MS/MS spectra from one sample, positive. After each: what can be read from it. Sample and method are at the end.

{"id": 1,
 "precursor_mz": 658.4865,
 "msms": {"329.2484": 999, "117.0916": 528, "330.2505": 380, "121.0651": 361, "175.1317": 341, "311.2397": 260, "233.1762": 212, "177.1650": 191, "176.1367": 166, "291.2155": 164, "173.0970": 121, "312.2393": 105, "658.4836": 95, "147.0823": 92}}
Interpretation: By mass alone: 121.0651 C8H9O+, 117.0916 C6H13O2+. RT 318 s.

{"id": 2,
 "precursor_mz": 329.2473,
 "msms": {"121.0645": [999, "C8H9O+"], "311.2369": [324, "C22H31O+ loss of H2O"], "329.2473": [305, "C22H33O2+ (precursor)"], "177.1634": [288, "C13H21+ loss of C9H12O2"], "147.0806": [124, "C10H11O+ loss of C12H22O"], "109.1014": [103, "C8H13+"], "312.2391": 95, "135.0800": [89, "C9H11O+ loss of C13H22O"], "135.1169": [87, "C10H15+ loss of C12H18O2"], "161.0944": 82, "121.1007": [76, "C9H13+"], "122.0686": 75, "173.0963": [75, "C12H13O+ loss of C10H20O"], "95.0859": [74, "C7H11+"]}}
Interpretation: Likely formula C22H32O2 ([M+H]+, ion C22H33O2+). RT 319 s.
Candidates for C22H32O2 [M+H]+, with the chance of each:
- 18% CC(CO)C1CCC2C3CCC4=CC(=O)C=CC4(C)C3CCC12C
- 10% CCCC1(O)CCC2C3CCc4cc(OC)ccc4C3CCC21C
- 3% CCC1(C)CC(O)C2(C)CCC3c4ccc(OC)cc4CCC3C12
- 69% other

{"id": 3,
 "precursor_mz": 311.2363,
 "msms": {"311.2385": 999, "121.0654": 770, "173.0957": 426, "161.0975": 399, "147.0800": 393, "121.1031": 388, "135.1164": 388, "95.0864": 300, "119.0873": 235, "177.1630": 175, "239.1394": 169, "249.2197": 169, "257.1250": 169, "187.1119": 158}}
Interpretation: Likely formula C22H30O ([M+H]+, ion C22H31O+). RT 320 s.

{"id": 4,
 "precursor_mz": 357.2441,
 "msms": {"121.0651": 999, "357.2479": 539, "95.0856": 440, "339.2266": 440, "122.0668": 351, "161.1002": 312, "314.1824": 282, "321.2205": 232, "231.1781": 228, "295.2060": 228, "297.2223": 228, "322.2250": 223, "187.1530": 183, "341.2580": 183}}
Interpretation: The ion is C23H33O3+. A better scan would help confirm this. RT 320 s.

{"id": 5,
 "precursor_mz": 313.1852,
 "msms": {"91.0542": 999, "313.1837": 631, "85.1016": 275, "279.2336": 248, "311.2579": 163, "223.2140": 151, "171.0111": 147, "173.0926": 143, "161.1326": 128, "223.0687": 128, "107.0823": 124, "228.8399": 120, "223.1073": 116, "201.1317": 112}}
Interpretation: Best ion formula, uncertain: C17H29O3S+. A better scan would help confirm this. RT 322 s.

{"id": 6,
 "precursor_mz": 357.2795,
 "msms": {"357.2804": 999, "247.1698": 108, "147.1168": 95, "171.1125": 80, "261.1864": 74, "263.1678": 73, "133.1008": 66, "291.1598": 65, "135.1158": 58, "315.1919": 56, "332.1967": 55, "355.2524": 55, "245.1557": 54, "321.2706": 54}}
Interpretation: Best ion formula, uncertain: C24H37O2+. RT 323 s.

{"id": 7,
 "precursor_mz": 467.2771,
 "msms": {"313.2747": [999, "C19H37O3+ loss of C3H7O5P"], "155.0110": [263, "C3H8O5P+"], "465.3115": 208, "447.2883": 160, "419.1835": 152, "460.2085": 118, "95.0884": 113, "173.0273": 110, "437.1890": 105, "390.3113": 100, "442.1903": 95, "255.1233": [89, "C13H19O5+"], "316.1381": 89, "371.0903": 89}}
Interpretation: Best ion formula, uncertain: C22H44O8P+. RT 331 s.

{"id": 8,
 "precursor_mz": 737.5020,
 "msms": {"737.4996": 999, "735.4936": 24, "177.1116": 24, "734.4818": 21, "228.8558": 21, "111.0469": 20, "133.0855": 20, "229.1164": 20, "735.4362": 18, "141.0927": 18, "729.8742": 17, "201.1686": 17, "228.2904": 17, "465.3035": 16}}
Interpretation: Best ion formula, uncertain: C36H74NaO13+. Another ion of the same compound would help confirm this. RT 332 s.

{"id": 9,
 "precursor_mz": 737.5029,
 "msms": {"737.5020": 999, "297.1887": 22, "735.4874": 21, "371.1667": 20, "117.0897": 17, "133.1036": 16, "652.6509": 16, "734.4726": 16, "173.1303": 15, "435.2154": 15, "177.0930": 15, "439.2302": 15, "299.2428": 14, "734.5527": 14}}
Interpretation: The ion is C36H74NaO13+. Another ion of the same compound would help confirm this. RT 332 s.

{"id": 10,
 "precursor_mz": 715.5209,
 "msms": {"117.0903": [999, "C6H13O2+"], "175.1322": [922, "C9H19O3+"], "233.1717": 364, "371.1602": 252, "133.0876": 199, "349.2628": 169, "234.1879": 151, "291.2190": 142, "89.0595": [140, "C4H9O2+"], "118.0921": 136, "292.2161": 90, "159.0656": [87, "C7H11O4+"], "183.0806": [87, "C13H11O+"], "713.3425": 87}}
Interpretation: Likely formula C36H74O13 ([M+H]+, ion C36H75O13+). RT 332 s.
Candidates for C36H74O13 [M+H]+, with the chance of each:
- 43% PPG (12), CC(O)COC(C)COC(C)COC(C)COC(C)COC(C)COC(C)COC(C)COC(C)COC(C)COC(C)COC(C)CO
- 57% other

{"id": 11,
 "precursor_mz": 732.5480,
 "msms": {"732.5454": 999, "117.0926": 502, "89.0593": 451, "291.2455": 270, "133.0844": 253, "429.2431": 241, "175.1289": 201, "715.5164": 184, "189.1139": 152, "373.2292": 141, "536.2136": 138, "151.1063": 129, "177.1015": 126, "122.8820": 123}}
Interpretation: Best ion formula, uncertain: C36H78NO13+. A better scan would help confirm this. Some main peaks are unassigned, so the spectrum may be mixed. RT 334 s.

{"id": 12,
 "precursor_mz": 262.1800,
 "msms": {"262.1804": [999, "C16H24NO2+ (precursor)"], "244.1689": [604, "C16H22NO+ loss of H2O"], "229.1453": [395, "C15H19NO+•"], "245.1729": 123, "230.1497": 72, "214.1229": [38, "C14H16NO+ loss of C2H8O"], "201.1100": 27, "246.9933": 19, "119.0844": 18, "186.1307": 16, "188.1093": 15, "199.1000": 14, "238.9468": 13, "186.0842": 13}}
Interpretation: The ion is C16H24NO2+. A better scan would help confirm this. RT 335 s.

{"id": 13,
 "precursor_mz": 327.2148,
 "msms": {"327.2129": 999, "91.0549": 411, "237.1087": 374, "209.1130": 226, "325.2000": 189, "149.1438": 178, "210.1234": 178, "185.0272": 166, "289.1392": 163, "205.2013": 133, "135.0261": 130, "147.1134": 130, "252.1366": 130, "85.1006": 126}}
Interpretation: The ion is C16H32NaO5+. Another ion of the same compound would help confirm this. RT 335 s.

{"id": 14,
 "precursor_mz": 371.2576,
 "msms": {"121.0652": [999, "C8H9O+"], "353.2452": 322, "371.2573": [268, "C24H35O3+ (precursor)"], "161.1001": 119, "175.1492": 118, "219.1711": 102, "122.0668": 93, "335.2374": [90, "C24H31O+ loss of 2 H2O"], "147.0798": [84, "C10H11O+"], "135.0784": 80, "336.2386": 74, "107.0875": 54, "81.0695": [53, "C6H9+"], "354.2514": 53}}
Interpretation: The ion is C24H35O3+. A better scan would help confirm this. RT 339 s.

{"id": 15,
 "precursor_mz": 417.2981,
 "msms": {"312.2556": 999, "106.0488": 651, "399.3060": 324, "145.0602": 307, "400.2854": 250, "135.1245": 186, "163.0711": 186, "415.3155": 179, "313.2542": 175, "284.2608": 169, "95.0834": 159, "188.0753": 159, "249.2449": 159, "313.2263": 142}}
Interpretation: Best ion formula, uncertain: C21H41N2O6+. A better scan would help confirm this. RT 339 s.

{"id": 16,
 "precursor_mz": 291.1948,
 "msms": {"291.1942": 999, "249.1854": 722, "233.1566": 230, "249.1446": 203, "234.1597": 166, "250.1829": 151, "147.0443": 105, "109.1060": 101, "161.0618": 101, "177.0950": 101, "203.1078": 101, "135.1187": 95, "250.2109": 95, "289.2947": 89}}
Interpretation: Likely formula C18H26O3 ([M+H]+, ion C18H27O3+). RT 339 s.

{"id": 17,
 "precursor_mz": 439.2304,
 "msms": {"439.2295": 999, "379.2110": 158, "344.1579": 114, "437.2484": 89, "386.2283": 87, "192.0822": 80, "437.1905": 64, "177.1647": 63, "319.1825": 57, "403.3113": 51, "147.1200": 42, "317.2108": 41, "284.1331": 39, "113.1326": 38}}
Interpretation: Best ion formula, uncertain: C21H36NaO8+. RT 342 s.

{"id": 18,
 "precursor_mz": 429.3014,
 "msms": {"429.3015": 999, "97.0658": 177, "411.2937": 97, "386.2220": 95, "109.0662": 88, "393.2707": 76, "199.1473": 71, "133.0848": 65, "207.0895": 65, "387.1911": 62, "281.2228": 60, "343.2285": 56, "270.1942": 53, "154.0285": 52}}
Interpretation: The ion is C27H41O4+. A better scan would help confirm this. RT 342 s.

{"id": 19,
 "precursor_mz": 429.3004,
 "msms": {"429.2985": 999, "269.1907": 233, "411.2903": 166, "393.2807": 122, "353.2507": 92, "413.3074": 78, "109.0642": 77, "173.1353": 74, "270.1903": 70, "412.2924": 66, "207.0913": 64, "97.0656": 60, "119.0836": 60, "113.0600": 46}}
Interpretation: The ion is C27H41O4+. RT 343 s.

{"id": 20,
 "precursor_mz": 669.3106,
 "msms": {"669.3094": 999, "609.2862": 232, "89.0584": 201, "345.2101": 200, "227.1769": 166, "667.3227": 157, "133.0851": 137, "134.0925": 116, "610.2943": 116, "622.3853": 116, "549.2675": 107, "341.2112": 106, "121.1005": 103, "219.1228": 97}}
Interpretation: Best ion formula, uncertain: C31H50NaO14+. A better scan would help confirm this. RT 344 s.

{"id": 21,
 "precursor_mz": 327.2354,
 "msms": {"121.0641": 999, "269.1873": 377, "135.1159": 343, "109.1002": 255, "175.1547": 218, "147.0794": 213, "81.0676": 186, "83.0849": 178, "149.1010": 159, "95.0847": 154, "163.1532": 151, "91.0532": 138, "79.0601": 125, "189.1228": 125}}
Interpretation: By mass alone: 95.0847 C7H11+, 83.0849 C6H11+. RT 346 s.

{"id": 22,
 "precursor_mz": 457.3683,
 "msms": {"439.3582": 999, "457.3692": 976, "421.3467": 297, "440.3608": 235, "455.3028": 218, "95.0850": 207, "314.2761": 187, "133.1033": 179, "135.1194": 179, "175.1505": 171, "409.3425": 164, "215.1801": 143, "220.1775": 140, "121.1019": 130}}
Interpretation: The ion is C30H49O3+. RT 346 s.

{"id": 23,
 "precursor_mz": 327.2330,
 "msms": {"121.0646": [999, "C8H9O+"], "135.1177": [311, "C10H15+ loss of C12H16O2"], "327.2325": [222, "C22H31O2+ (precursor)"], "175.1470": [209, "C13H19+ loss of C9H12O2"], "269.1895": [176, "C19H25O+ loss of C3H6O"], "147.0812": [135, "C10H11O+ loss of C12H20O"], "185.0266": 129, "173.0985": 125, "309.2205": [122, "C22H29O+ loss of H2O"], "95.0864": [115, "C7H11+"], "79.0545": [106, "C6H7+"], "123.1162": [90, "C9H15+"], "133.0992": 85, "161.0954": [80, "C11H13O+ loss of C11H18O"]}}
Interpretation: Likely formula C22H30O2 ([M+H]+, ion C22H31O2+). RT 346 s.
Candidates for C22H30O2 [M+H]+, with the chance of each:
- 26% CC(C=O)C1CCC2C3CCC4=CC(=O)C=CC4(C)C3CCC12C
- 3% C=CCOC1CCC2C3CCc4cc(OC)ccc4C3CCC12C
- 71% other

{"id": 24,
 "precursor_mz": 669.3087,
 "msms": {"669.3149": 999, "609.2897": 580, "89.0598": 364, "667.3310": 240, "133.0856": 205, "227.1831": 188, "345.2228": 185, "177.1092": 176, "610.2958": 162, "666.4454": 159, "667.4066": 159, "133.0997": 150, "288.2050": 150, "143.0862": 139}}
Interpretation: Neutral losses: C2H4O2 to 609.2897. By mass alone: 143.0862 C11H11+, 89.0598 C4H9O2+. RT 346 s.

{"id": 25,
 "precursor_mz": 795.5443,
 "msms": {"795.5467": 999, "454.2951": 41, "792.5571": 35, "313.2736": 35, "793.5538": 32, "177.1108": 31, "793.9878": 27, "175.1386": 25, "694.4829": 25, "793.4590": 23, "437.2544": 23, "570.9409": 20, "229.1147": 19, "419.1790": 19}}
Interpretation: Best ion formula, uncertain: C39H80NaO14+. Another ion of the same compound would help confirm this. RT 347 s.

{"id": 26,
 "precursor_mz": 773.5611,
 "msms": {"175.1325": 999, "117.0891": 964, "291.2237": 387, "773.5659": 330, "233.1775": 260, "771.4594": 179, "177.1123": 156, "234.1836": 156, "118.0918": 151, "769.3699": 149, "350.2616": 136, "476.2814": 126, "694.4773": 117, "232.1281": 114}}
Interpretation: Best ion formula, uncertain: C39H81O14+. A better scan would help confirm this. Some main peaks are unassigned, so the spectrum may be mixed. RT 347 s.

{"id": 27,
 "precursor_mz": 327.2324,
 "msms": {"121.0651": [999, "C8H9O+"], "327.2328": [338, "C22H31O2+ (precursor)"], "135.1155": 264, "269.1905": [199, "C19H25O+ loss of C3H6O"], "309.2227": [198, "C22H29O+ loss of H2O"], "109.0997": 128, "121.1023": 120, "147.0786": 106, "95.0855": [105, "C7H11+"], "107.0864": [94, "C8H11+"], "122.0666": 94, "81.0705": [93, "C6H9+"], "149.1320": [85, "C11H17+ loss of C11H14O2"], "173.0966": [69, "C12H13O+ loss of C10H18O"]}}
Interpretation: Likely formula C22H30O2 ([M+H]+, ion C22H31O2+). Class: Steroids and steroid derivatives. RT 348 s.
Candidates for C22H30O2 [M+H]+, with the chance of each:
- 26% CC(C=O)C1CCC2C3CCC4=CC(=O)C=CC4(C)C3CCC12C
- 3% C=CCOC1CCC2C3CCc4cc(OC)ccc4C3CCC12C
- 71% other

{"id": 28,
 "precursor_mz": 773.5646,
 "msms": {"175.1329": [999, "C9H19O3+"], "117.0918": [986, "C6H13O2+"], "233.1738": [956, "C12H25O4+"], "773.5583": [247, "C39H81O14+ (precursor)"], "234.1790": 211, "402.2490": 151, "291.2143": 143, "177.1105": 141, "292.2192": [141, "C22H28+•"], "465.3642": 130, "466.3514": 122, "451.2236": 111, "221.1232": 109, "771.4121": 106}}
Interpretation: [M+H]+ of C39H80O14, probably CC(O)COC(C)COC(C)COC(C)COC(C)COC(C)COC(C)COC(C)COC(C)COC(C)COC(C)COC(C)COC(C)CO. RT 348 s.
Candidates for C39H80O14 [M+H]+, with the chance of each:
- 72% CC(O)COC(C)COC(C)COC(C)COC(C)COC(C)COC(C)COC(C)COC(C)COC(C)COC(C)COC(C)COC(C)CO
- 28% other

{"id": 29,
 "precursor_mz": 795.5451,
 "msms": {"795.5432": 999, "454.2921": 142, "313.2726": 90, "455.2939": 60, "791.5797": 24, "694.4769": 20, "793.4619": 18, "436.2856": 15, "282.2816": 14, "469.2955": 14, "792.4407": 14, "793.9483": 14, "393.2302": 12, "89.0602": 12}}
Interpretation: Best ion formula, uncertain: C39H80NaO14+. Another ion of the same compound would help confirm this. RT 348 s.

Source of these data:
Source: Homo sapiens
MS platform: maXis impact HD
Extract: 90% ethanol-water
Method: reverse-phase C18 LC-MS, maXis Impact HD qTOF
Material: stool (fecal swab)
Project: American Gut Phase 1 - Metabolomics
Accession: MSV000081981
